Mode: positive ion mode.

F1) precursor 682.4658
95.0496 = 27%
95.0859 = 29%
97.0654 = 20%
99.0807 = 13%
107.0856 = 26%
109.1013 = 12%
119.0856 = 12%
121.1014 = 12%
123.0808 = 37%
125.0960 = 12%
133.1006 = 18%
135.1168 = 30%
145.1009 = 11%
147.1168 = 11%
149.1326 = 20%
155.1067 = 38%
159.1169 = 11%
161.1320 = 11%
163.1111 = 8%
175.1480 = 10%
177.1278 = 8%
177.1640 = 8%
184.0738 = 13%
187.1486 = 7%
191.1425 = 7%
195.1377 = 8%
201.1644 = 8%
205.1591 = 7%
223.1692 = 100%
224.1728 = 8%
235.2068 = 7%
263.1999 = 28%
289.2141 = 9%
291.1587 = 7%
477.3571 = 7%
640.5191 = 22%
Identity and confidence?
Fragments with one fitting formula: 159.1169 C12H15+, 149.1326 C11H17+, 147.1168 C11H15+, 135.1168 C10H15+, 123.0808 C8H11O+, 121.1014 C9H13+, 119.0856 C9H11+, 109.1013 C8H13+, 107.0856 C8H11+, 99.0807 C6H11O+, 97.0654 C6H9O+, 95.0859 C7H11+, 95.0496 C6H7O+. Formula candidates: C41H64NO7+ (78% of fragment height). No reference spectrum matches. Eluted at 21.8 min.

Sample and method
Species: Theonella swinhoei
Acquired on: Q Exactive
Preparation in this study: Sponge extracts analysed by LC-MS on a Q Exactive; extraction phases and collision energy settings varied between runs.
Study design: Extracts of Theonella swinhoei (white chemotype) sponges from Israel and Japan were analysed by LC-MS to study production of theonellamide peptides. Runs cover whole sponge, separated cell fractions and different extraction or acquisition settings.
Sample metadata: material: sponge tissue
Title: Theonella swinhoei (white chemotype)
Accession: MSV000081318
